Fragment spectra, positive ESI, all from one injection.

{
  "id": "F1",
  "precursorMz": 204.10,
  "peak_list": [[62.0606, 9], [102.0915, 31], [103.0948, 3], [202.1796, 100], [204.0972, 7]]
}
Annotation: Fragments with one fitting formula: 102.0915 C5H12NO+, 62.0606 C2H8NO+. Retention 3.7 min.

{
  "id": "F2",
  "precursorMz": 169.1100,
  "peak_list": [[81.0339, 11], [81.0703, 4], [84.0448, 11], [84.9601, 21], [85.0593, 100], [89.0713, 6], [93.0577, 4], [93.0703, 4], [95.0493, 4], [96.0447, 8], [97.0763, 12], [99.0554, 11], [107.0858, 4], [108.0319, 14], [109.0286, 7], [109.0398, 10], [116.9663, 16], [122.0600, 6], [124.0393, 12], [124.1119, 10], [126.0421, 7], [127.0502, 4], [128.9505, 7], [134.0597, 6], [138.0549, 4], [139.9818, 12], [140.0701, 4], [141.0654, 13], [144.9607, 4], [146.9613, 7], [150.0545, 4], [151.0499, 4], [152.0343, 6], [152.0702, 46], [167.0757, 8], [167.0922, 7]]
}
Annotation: Possibly a dimer of the ion at 85.0593. Fragments with one fitting formula: 122.0600 C7H8NO+, 109.0398 C5H5N2O+, 99.0554 C4H7N2O+, 97.0763 C5H9N2+, 96.0447 C5H6NO+, 89.0713 C3H9N2O+, 84.0448 C4H6NO+. Retention 3.7 min.

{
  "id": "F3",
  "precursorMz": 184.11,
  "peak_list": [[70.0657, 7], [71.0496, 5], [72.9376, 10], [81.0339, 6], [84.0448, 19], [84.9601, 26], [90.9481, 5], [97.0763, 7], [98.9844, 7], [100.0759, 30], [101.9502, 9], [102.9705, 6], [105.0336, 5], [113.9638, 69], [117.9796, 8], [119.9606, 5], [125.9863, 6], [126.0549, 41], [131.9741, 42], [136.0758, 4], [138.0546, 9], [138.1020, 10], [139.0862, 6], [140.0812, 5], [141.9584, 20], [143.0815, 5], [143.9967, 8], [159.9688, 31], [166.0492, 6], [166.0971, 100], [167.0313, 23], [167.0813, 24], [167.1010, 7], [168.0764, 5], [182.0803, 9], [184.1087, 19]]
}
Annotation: Fragments with one fitting formula: 126.0549 C6H8NO2+, 100.0759 C5H10NO+, 97.0763 C5H9N2+, 84.0448 C4H6NO+, 81.0339 C5H5O+, 71.0496 C4H7O+, 70.0657 C4H8N+. Often a marker: 84.0448 (glutamate or glutamine fragment); isomers are possible. Retention 3.7 min.

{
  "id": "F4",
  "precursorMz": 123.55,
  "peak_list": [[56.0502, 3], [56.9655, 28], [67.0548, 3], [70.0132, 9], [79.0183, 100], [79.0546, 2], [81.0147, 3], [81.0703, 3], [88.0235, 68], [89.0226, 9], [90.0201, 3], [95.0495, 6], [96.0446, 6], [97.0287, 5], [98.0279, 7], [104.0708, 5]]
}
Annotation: Unknown. Retention 3.7 min.

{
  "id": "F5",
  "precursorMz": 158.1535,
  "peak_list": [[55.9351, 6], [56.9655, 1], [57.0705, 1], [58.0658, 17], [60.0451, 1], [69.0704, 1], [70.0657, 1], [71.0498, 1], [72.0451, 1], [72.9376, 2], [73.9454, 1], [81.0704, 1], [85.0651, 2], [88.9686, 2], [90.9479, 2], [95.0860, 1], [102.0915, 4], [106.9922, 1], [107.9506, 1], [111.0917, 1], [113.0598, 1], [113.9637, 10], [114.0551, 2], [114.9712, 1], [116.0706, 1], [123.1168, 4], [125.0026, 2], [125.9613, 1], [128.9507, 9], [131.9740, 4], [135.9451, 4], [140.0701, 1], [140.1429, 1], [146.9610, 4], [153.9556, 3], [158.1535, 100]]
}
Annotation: Fragments with one fitting formula: 102.0915 C5H12NO+, 85.0651 C5H9O+, 72.0451 C3H6NO+, 71.0498 C4H7O+, 69.0704 C5H9+, 60.0451 C2H6NO+, 58.0658 C3H8N+, 57.0705 C4H9+. Retention 3.7 min.

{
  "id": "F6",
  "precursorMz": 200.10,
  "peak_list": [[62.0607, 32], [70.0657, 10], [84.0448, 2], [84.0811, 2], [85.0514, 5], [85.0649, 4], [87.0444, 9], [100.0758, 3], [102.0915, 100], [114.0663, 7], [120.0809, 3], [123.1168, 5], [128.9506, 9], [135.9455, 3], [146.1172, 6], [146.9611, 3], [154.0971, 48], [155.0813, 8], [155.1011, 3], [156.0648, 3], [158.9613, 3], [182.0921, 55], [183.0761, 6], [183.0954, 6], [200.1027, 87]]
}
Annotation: Fragments with one fitting formula: 102.0915 C5H12NO+, 87.0444 C4H7O2+, 70.0657 C4H8N+, 62.0607 C2H8NO+. Retention 3.7 min.

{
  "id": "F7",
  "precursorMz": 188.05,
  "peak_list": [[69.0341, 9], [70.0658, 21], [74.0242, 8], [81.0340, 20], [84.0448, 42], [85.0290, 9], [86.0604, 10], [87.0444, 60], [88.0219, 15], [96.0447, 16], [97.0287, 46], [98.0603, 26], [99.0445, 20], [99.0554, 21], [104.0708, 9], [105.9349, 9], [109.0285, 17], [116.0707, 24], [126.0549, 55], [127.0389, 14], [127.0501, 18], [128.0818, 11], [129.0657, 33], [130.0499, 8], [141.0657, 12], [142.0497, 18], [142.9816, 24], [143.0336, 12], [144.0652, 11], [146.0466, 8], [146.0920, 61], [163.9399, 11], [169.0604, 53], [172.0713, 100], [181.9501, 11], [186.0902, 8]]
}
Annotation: Fragments with one fitting formula: 141.0657 C6H9N2O2+, 129.0657 C5H9N2O2+, 128.0818 C5H10N3O+, 127.0501 C5H7N2O2+, 127.0389 C6H7O3+, 109.0285 C6H5O2+, 99.0554 C4H7N2O+, 99.0445 C5H7O2+, 98.0603 C5H8NO+, 97.0287 C5H5O2+, 96.0447 C5H6NO+, 87.0444 C4H7O2+, 86.0604 C4H8NO+, 85.0290 C4H5O2+, 84.0448 C4H6NO+, 81.0340 C5H5O+, 74.0242 C2H4NO2+, 70.0658 C4H8N+, 69.0341 C4H5O+. Often a marker: 84.0448 (glutamate or glutamine fragment), 70.0658 (proline immonium); isomers are possible. Retention 3.7 min.

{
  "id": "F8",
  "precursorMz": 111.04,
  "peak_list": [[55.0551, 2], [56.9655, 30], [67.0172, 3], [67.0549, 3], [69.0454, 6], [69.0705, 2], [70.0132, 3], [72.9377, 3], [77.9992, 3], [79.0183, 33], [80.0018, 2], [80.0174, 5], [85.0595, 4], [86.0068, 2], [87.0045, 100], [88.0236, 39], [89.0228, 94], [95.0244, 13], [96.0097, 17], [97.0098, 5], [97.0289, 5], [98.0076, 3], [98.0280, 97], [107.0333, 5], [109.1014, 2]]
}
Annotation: No annotation. Retention 3.5 min.

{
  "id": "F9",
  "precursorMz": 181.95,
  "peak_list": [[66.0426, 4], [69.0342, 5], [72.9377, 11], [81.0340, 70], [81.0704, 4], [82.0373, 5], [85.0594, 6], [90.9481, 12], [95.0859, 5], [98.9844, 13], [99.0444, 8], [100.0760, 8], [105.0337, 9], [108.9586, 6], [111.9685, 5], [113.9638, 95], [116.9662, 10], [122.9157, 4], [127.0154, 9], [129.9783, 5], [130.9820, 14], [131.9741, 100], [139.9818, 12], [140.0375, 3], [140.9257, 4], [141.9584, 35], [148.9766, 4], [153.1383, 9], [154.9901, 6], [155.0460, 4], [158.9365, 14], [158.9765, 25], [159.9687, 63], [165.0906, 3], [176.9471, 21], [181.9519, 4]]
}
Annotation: Reads as inorganic or metal-containing ion. Retention 3.5 min.

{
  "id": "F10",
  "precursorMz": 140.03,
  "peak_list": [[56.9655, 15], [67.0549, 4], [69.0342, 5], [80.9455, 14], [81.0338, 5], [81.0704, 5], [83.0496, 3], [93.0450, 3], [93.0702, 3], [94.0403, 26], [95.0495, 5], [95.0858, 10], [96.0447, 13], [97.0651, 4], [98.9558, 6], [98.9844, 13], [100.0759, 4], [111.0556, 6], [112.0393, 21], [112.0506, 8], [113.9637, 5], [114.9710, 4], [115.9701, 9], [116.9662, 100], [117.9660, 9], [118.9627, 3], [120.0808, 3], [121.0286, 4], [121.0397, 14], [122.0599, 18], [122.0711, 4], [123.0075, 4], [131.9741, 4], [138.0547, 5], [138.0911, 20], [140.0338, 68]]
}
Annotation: Fragments with one fitting formula: 94.0403 C4H4N3+, 81.0338 C5H5O+. Retention 3.7 min.

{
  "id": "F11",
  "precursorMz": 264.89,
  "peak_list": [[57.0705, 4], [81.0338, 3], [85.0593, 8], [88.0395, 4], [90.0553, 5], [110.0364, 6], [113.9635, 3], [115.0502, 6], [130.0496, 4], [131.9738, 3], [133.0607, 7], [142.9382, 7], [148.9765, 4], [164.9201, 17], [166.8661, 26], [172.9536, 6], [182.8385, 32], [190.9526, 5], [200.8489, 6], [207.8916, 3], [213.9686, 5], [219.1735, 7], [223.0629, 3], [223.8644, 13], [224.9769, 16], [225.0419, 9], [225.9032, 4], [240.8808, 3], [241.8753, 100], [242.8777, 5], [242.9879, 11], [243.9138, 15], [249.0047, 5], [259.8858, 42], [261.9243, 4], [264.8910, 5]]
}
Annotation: Reads as inorganic or metal-containing ion. Retention 3.5 min.

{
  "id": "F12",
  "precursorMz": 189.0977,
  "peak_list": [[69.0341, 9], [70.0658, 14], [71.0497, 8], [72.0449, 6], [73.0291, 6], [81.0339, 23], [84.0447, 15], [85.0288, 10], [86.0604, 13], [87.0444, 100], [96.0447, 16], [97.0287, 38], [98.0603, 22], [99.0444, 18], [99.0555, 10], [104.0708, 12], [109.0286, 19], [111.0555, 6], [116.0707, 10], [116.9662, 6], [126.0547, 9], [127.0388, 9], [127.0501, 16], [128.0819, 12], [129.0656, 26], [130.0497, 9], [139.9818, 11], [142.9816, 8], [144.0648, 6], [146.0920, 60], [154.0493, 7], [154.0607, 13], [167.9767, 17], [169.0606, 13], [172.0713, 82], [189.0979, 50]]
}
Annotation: Fragments with one fitting formula: 130.0497 C5H8NO3+, 128.0819 C5H10N3O+, 127.0501 C5H7N2O2+, 116.0707 C5H10NO2+, 111.0555 C5H7N2O+, 104.0708 C4H10NO2+, 99.0555 C4H7N2O+, 86.0604 C4H8NO+, 84.0447 C4H6NO+, 72.0449 C3H6NO+. Often a marker: 84.0447 (glutamate or glutamine fragment); isomers are possible. Retention 3.7 min.

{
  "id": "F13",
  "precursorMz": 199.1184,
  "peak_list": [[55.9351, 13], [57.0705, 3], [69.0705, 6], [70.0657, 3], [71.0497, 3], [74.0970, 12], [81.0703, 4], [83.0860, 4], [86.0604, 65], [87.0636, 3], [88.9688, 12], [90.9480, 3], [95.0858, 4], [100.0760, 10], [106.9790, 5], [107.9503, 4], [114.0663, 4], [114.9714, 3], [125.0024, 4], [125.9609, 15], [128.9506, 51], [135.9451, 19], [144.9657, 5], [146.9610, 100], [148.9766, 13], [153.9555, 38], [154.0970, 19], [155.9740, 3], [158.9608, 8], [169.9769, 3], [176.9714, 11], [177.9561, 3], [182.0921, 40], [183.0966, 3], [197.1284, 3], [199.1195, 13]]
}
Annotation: Fragments with one fitting formula: 100.0760 C5H10NO+, 86.0604 C4H8NO+, 74.0970 C4H12N+. Retention 3.6 min.

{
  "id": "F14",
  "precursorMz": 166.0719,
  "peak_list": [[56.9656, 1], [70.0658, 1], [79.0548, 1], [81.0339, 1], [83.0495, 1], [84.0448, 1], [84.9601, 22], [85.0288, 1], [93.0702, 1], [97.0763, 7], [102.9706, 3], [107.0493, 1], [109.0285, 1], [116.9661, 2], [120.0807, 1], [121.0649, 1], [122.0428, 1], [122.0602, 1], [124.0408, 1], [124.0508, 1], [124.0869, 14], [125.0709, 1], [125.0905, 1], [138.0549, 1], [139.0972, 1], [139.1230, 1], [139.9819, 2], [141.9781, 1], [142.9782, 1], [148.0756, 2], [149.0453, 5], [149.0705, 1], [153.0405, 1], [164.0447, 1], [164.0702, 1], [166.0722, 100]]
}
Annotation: Fragments with one fitting formula: 149.0453 C5H9O5+, 124.0508 C5H6N3O+, 109.0285 C6H5O2+, 107.0493 C7H7O+, 97.0763 C5H9N2+. Retention 3.7 min.

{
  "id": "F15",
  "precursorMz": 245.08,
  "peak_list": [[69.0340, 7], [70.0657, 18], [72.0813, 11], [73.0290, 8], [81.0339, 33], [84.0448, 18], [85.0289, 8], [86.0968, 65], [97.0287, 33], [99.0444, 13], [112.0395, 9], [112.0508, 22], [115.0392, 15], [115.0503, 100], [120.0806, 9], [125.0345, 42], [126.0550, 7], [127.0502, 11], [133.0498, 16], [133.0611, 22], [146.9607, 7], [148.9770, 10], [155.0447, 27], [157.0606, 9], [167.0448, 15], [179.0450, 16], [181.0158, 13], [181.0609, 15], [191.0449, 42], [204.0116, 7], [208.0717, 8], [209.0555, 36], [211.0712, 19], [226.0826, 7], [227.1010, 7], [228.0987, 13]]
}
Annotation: Fragments with one fitting formula: 127.0502 C5H7N2O2+, 126.0550 C6H8NO2+, 125.0345 C5H5N2O2+, 115.0503 C4H7N2O2+, 115.0392 C5H7O3+, 112.0508 C4H6N3O+, 112.0395 C5H6NO2+, 99.0444 C5H7O2+, 97.0287 C5H5O2+, 86.0968 C5H12N+, 85.0289 C4H5O2+, 84.0448 C4H6NO+, 81.0339 C5H5O+, 73.0290 C3H5O2+, 72.0813 C4H10N+, 70.0657 C4H8N+, 69.0340 C4H5O+. Often a marker: 84.0448 (glutamate or glutamine fragment), 70.0657 (proline immonium); isomers are possible. Retention 3.7 min.

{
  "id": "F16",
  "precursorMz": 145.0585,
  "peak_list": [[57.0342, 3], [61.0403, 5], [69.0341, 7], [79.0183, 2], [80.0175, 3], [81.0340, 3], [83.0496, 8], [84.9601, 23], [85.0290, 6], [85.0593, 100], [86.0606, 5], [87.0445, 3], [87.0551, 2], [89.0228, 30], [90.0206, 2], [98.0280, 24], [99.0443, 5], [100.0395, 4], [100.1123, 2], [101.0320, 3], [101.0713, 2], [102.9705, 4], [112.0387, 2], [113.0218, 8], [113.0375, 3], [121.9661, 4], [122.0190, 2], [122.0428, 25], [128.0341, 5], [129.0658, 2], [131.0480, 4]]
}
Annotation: Not annotated. Retention 3.5 min.

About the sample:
Organism: Nostoc punctiforme
Acquired on: Q Exactive
Study design: Nostoc punctiforme wild type and a pks2 knockout mutant were grown on nitrogen-replete (BG11) and nitrogen-free (BG110) agar. Colonies and surrounding agar were extracted to compare metabolite profiles between mutant and wild type.
Preparation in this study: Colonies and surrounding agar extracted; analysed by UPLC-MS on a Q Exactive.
Run details: strain: ATCC 29133 (PCC 73102); genotype: pks2 knockout; medium: BG110 agar (no nitrogen); extract: colony and surrounding agar
Title: Nostoc punctiforme ATCC 29133
Repository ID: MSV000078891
